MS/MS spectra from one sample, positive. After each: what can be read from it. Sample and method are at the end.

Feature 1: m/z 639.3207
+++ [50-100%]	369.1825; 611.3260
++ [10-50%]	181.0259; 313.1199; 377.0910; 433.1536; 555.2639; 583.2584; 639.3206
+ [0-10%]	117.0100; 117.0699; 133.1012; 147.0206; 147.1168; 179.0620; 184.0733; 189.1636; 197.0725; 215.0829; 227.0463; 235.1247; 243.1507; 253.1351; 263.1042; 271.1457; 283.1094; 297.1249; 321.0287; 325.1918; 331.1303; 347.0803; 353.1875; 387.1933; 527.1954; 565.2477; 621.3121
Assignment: Mass differences fit CO to 611.3260, C4H8 to 583.2584. Small ions: 133.1012 C10H13+. Ranked ion formulas (unconfirmed): C33H53O8P2+ (score 0.44, explains 100%). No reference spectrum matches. tR 22.5 min.

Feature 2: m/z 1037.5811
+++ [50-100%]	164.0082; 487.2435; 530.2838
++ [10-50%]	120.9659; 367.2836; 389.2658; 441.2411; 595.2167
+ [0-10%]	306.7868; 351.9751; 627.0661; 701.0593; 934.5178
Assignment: Likely the lipid PE 19:1 (C24H46NO8P, [2M+Na]+). This ion alone may not settle the call. (p = 0.72). tR 22.6 min.
Annotated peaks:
- m/z 164.0082 C2H8NNaO4P+

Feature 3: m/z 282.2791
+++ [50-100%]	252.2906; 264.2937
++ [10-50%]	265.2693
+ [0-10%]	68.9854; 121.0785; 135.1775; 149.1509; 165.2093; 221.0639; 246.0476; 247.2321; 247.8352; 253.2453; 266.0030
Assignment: Tentative composition C18H36NO+. Much of the strong signal is not assigned to this ion. tR 22.6 min.

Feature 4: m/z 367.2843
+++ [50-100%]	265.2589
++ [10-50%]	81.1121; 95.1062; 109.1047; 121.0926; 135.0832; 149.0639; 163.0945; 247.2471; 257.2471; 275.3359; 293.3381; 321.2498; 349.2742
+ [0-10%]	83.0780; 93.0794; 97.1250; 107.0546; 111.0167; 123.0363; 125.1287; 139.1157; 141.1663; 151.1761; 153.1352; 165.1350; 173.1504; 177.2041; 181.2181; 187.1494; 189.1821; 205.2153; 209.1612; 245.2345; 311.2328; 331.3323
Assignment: Tentative composition C22H39O4+. tR 22.6 min.

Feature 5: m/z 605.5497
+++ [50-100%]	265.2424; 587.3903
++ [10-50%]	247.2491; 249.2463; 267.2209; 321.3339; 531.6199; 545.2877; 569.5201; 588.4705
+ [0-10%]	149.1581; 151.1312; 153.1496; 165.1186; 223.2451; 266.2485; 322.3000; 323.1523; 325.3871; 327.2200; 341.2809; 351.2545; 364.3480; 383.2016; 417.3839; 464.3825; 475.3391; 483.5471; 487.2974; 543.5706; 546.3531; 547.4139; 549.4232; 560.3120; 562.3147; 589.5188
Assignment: The ion is C39H73O4+. This scan alone may not settle the call. tR 22.9 min.

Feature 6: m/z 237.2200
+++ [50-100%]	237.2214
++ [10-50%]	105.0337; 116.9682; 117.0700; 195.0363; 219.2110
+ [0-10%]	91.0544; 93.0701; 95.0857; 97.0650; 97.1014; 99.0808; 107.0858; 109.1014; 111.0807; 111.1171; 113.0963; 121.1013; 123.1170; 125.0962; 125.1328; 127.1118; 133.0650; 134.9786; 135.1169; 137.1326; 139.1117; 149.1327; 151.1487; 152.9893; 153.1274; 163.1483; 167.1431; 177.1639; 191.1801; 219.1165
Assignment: The ion is C16H29O+. tR 22.9 min.

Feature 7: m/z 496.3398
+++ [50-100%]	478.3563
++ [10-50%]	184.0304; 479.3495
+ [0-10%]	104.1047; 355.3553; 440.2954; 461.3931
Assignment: Tentative composition C24H51NO7P+. Much of the strong signal is not assigned to this ion. tR 23.0 min.

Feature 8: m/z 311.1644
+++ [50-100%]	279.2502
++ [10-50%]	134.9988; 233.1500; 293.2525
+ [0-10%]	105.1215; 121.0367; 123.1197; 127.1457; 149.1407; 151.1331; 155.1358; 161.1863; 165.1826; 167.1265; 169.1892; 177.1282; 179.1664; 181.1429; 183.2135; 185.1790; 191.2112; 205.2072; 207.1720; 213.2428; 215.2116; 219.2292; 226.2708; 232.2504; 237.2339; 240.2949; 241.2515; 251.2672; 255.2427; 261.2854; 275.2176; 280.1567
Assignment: The ion is C20H23O3+. This scan alone may not settle the call. Much of the strong signal is not assigned to this ion. tR 23.0 min.

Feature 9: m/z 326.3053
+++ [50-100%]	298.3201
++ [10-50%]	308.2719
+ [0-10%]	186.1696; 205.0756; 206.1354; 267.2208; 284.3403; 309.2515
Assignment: The ion is C20H40NO2+. Much of the strong signal is not assigned to this ion. tR 23.0 min.

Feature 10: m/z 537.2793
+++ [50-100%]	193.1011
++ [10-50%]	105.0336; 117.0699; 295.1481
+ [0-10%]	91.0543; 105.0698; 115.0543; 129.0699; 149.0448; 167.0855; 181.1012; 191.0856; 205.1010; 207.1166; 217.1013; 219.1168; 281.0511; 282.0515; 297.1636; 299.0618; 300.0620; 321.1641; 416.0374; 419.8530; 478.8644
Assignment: Small ions: 117.0699 C9H9+, 115.0543 C9H7+, 91.0543 C7H7+. Formula: undetermined. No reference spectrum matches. tR 23.0 min.

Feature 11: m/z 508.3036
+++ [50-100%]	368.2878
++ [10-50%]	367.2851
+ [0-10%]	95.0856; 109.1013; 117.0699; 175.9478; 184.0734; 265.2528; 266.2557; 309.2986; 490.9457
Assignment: Tentative composition C24H47NO8P+. This scan alone may not settle the call. tR 23.2 min.

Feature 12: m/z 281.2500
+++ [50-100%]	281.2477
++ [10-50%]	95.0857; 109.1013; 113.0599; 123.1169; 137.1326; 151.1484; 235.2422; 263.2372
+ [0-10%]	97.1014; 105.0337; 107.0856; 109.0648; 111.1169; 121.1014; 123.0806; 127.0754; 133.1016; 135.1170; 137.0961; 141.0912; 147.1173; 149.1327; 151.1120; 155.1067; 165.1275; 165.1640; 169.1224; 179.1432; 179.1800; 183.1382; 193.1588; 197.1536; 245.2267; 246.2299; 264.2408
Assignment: Tentative composition C18H33O2+. (p = 0.80). tR 23.2 min.
Annotated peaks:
- m/z 95.0857 C7H11+ loss of C11H22O2
- m/z 97.1014 C7H13+ loss of C11H20O2
- m/z 107.0856 C8H11+ loss of C10H22O2
- m/z 109.0648 C7H9O+ loss of C11H24O
- m/z 109.1013 C8H13+ loss of C10H20O2
- m/z 111.1169 C8H15+ loss of C10H18O2
- m/z 113.0599 C6H9O2+ loss of C12H24
- m/z 121.1014 C9H13+ loss of C9H20O2
- m/z 123.0806 C8H11O+ loss of C10H22O
- m/z 123.1169 C9H15+ loss of C9H18O2
- m/z 127.0754 C7H11O2+ loss of C11H22
- m/z 133.1016 C10H13+ loss of C8H20O2
- m/z 135.1170 C10H15+ loss of C8H18O2
- m/z 137.0961 C9H13O+ loss of C9H20O
- m/z 137.1326 C10H17+ loss of C8H16O2
- m/z 141.0912 C8H13O2+ loss of C10H20
- m/z 147.1173 C11H15+ loss of C7H18O2
- m/z 149.1327 C11H17+ loss of C7H16O2
- m/z 151.1120 C10H15O+ loss of C8H18O
- m/z 151.1484 C11H19+ loss of C7H14O2
- m/z 155.1067 C9H15O2+ loss of C9H18
- m/z 165.1275 C11H17O+ loss of C7H16O
- m/z 165.1640 C12H21+ loss of C6H12O2
- m/z 169.1224 C10H17O2+ loss of C8H16
- m/z 179.1432 C12H19O+ loss of C6H14O
- m/z 179.1800 C13H23+ loss of C5H10O2
- m/z 183.1382 C11H19O2+ loss of C7H14
- m/z 193.1588 C13H21O+ loss of C5H12O
- m/z 197.1536 C12H21O2+ loss of C6H12
- m/z 235.2422 C17H31+ loss of CH2O2
- m/z 245.2267 C18H29+ loss of 2 H2O
- m/z 263.2372 C18H31O+ loss of H2O
- m/z 281.2477 C18H33O2+ (precursor)

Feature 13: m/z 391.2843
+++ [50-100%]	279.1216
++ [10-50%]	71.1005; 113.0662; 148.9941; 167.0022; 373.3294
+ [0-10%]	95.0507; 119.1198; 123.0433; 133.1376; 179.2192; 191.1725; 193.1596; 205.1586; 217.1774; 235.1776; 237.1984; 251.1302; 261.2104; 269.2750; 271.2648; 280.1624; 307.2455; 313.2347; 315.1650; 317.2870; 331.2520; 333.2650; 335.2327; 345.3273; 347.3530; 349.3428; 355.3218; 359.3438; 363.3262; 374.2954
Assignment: Tentative composition C24H39O4+. This scan alone may not settle the call. Much of the strong signal is not assigned to this ion. tR 23.3 min.

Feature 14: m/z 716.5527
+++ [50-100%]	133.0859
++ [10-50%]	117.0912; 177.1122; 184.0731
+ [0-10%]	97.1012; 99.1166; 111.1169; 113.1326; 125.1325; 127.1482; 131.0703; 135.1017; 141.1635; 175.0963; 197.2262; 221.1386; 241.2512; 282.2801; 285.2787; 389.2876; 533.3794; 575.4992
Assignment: [M+NH4]+ of C36H74O12; a weak lead is CCCCCCCCCCCCCCOCCOCCOCCOCCOCCOCCOCCOCCOCCOCCOCCO or something close to it. (p = 0.52). tR 23.3 min.
Possible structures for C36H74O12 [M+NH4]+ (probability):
- CCCCCCCCCCCCCCOCCOCCOCCOCCOCCOCCOCCOCCOCCOCCOCCO (0.52)
- something else (0.48)
Annotated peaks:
- m/z 97.1012 C7H13+
- m/z 111.1169 C8H15+
- m/z 117.0912 C6H13O2+
- m/z 131.0703 C6H11O3+
- m/z 133.0859 C6H13O3+
- m/z 177.1122 C8H17O4+
- m/z 184.0731 C9H12O4+•

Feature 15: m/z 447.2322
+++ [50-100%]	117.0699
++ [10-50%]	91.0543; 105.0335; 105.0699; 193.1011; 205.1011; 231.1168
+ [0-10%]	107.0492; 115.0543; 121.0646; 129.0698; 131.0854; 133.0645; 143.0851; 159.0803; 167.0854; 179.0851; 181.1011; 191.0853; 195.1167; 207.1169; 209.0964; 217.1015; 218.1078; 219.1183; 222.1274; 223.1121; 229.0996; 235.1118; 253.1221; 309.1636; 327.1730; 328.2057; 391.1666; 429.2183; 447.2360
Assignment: Ranked ion formulas (unconfirmed): C32H31O2+ (score 0.74, explains 100%); C20H35N2O9+ (score 0.21, explains 95%). Assuming C32H31O2+: fragments: 309.1636 C24H21+, 253.1221 C17H17O2+, 231.1168 C18H15+, 217.1015 C17H13+, 205.1011 C16H13+, 193.1011 C15H13+, 181.1011 C14H13+, 167.0854 C13H11+, 131.0854 C10H11+, 129.0698 C10H9+, 117.0699 C9H9+, 107.0492 C7H7O+, 105.0699 C8H9+, 105.0335 C7H5O+, 91.0543 C7H7+. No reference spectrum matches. tR 23.3 min.

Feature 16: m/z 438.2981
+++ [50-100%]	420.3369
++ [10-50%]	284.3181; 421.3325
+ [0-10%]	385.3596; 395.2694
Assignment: The ion is C21H45NO6P+. This scan alone may not settle the call. Much of the strong signal is not assigned to this ion. tR 23.4 min.

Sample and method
Organism or sample type: Homo sapiens
Instrument: LTQ Orbitrap Velos
Extract: MPLEx chloroform/methanol, lipid phase
Treatment: icMERS-CoV infection
Material: primary human airway epithelial cells
Method: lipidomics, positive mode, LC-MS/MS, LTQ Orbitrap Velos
Time: 36 h
Project: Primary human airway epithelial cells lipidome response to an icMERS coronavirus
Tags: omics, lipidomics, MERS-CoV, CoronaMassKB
